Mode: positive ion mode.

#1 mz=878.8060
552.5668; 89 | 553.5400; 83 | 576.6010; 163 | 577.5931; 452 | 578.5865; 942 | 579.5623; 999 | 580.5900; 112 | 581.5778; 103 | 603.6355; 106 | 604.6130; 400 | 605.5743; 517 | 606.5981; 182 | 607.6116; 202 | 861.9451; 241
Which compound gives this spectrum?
Ion formula probably C55H106NO6+. Likely class: Glycerolipids. The selected precursor is its M+2 isotope peak. tR 28.1 min.

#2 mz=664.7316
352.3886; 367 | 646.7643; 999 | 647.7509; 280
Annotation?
Likely inorganic or metal-containing ion. tR 28.1 min.

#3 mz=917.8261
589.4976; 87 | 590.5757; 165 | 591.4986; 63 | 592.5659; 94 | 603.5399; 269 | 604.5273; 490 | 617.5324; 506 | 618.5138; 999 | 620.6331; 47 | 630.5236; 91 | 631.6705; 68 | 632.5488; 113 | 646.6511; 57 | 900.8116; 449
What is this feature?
Ion formula probably C57H109N2O6+. This ion alone may not settle the call. tR 28.1 min.

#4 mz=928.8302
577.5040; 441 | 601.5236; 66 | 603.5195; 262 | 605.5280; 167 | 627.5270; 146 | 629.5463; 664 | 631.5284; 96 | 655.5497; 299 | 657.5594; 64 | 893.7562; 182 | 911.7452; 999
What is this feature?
Composition C59H110NO6+; not identified further. tR 28.1 min.

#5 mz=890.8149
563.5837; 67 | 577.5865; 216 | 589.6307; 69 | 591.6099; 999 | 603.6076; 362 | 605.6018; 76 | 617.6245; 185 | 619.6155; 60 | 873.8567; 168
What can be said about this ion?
Ion formula probably C56H108NO6+. tR 28.1 min.

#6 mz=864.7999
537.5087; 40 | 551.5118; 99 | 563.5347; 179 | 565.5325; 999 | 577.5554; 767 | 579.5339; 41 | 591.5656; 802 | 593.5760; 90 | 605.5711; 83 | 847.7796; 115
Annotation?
Ion formula probably C54H106NO6+. tR 28.1 min.

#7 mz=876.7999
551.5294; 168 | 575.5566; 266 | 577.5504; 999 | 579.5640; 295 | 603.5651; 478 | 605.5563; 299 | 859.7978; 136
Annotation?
Composition C55H106NO6+; not identified further. This scan alone may not settle the call. tR 28.2 min.

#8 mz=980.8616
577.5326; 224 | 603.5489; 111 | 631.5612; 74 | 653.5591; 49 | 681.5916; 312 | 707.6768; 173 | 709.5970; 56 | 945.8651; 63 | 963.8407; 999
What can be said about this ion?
Ion formula probably C63H114NO6+. tR 28.2 min.

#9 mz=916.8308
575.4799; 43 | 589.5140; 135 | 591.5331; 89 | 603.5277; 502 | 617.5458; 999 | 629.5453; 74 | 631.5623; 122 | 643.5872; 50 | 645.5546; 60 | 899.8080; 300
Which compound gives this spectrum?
Composition C58H110NO6+; not identified further. This scan alone may not settle the call. tR 28.2 min.

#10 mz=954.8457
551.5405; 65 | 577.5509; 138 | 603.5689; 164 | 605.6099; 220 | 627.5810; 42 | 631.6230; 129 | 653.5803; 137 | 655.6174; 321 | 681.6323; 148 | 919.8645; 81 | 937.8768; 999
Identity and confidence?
Ion formula probably C61H112NO6+. This scan alone may not settle the call. tR 28.2 min.

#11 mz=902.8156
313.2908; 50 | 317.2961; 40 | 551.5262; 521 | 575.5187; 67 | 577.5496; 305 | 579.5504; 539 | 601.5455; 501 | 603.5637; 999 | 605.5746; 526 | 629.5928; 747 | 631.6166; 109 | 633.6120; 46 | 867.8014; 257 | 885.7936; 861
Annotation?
Composition C57H108NO6+; not identified further. tR 28.2 min.

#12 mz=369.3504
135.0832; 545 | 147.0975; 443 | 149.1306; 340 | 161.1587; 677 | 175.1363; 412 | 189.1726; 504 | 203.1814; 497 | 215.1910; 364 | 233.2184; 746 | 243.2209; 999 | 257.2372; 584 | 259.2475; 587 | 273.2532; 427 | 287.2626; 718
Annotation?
Ion formula probably C27H45+. This scan alone may not settle the call. Much of the strong signal is not assigned to this ion. tR 28.2 min.

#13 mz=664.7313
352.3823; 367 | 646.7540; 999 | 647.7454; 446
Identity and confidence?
Likely inorganic or metal-containing ion. tR 28.2 min.

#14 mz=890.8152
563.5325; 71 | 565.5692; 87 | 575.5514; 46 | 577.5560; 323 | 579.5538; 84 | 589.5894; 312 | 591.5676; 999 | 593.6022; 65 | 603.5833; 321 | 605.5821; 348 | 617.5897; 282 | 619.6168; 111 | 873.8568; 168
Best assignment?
Ion formula probably C56H108NO6+. tR 28.3 min.

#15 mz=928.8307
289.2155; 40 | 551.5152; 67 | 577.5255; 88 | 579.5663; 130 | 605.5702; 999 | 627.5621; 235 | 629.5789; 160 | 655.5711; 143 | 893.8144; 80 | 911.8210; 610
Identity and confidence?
Ion formula probably C59H110NO6+. tR 28.3 min.

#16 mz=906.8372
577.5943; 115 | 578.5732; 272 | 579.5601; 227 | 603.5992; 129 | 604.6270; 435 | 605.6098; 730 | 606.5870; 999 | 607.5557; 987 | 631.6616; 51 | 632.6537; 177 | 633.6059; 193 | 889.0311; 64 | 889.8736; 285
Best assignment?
Ion formula probably C57H110NO6+. The selected precursor is its M+2 isotope peak. tR 28.4 min.

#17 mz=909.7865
599.5248; 264 = C36H71O6+ | 603.5591; 55 | 605.5709; 111 | 625.5705; 514 | 626.6340; 102 | 627.5728; 999 = C42H75O3+ | 628.5389; 151 | 653.5532; 211
What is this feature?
Likely formula C57H106O6 ([M+Na]+, ion C57H106NaO6+). Likely class: Glycerolipids. This scan alone may not settle the call. tR 28.4 min.

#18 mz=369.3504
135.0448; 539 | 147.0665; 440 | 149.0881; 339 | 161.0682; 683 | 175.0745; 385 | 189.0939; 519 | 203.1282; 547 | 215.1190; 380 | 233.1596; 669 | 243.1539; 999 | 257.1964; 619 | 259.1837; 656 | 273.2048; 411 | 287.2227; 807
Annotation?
Composition C27H45+; not identified further. This scan alone may not settle the call. Much of the strong signal is not assigned to this ion. tR 28.4 min.

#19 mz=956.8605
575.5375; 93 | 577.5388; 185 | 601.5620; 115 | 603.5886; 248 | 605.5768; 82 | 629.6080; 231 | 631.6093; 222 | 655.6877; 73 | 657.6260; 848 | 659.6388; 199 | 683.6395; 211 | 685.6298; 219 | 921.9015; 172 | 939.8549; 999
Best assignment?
Ion formula probably C61H114NO6+. tR 28.4 min.

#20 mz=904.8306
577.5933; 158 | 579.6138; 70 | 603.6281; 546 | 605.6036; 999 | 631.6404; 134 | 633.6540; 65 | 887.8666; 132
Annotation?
Ion formula probably C57H110NO6+. tR 28.5 min.

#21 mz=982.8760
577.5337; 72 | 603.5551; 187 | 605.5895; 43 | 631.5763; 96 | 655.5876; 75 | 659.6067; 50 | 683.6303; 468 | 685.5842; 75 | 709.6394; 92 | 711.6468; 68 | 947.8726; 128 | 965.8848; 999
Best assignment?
Composition C63H116NO6+; not identified further. tR 28.5 min.

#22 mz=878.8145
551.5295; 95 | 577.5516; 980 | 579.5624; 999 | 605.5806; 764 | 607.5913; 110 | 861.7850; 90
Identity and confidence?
Ion formula probably C55H108NO6+. This scan alone may not settle the call. tR 28.5 min.

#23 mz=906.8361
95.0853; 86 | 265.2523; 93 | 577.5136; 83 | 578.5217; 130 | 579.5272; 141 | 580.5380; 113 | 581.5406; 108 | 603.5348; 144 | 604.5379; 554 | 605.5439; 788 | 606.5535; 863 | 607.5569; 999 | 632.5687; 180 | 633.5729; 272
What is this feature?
Ion formula probably C57H110NO6+. The selected precursor is its M+2 isotope peak. tR 28.5 min.

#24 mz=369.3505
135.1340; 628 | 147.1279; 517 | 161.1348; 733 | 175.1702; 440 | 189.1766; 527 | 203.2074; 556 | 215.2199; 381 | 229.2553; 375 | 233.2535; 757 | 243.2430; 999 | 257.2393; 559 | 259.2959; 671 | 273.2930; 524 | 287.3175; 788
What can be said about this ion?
Composition C27H45+; not identified further. This scan alone may not settle the call. Much of the strong signal is not assigned to this ion. tR 28.6 min.

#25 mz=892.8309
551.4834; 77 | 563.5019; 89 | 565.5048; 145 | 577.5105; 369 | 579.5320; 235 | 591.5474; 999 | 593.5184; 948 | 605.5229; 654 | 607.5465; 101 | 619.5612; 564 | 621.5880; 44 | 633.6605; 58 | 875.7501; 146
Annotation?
Composition C56H110NO6+; not identified further. This scan alone may not settle the call. tR 28.6 min.

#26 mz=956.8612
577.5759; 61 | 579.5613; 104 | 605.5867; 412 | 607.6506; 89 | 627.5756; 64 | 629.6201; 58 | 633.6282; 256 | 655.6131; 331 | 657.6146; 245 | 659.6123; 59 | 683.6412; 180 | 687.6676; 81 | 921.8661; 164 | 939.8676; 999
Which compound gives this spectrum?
Ion formula probably C61H114NO6+. tR 28.6 min.

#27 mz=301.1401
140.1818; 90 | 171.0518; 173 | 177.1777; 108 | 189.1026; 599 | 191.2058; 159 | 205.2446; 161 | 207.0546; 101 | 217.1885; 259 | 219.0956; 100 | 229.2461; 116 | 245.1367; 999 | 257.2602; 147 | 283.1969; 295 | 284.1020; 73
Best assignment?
Ion formula probably C16H22NaO4+. This scan alone may not settle the call. tR 28.7 min.

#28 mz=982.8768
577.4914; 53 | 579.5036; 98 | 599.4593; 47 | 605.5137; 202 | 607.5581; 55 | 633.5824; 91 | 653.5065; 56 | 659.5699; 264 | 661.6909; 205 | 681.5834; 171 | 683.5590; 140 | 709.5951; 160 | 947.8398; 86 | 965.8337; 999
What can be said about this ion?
Ion formula probably C63H116NO6+. tR 28.7 min.

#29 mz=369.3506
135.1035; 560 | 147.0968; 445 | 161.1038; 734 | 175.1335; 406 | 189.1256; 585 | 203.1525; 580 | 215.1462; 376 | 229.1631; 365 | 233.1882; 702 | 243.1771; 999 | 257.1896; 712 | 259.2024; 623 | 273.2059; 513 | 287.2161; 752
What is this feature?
Composition C27H45+; not identified further. This scan alone may not settle the call. Much of the strong signal is not assigned to this ion. tR 28.7 min.

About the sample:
Organism: Homo sapiens
Mass spectrometer: LTQ Orbitrap Velos
Method: positive ion mode lipidomics, LC-MS/MS
Treatment: Zika virus infection
Strain: Huh7 cell line
Material: cultured cells (lipid extract)
Time: 24 h post infection
Dataset: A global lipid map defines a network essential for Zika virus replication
Tags: lipidomics, Zika virus
Repository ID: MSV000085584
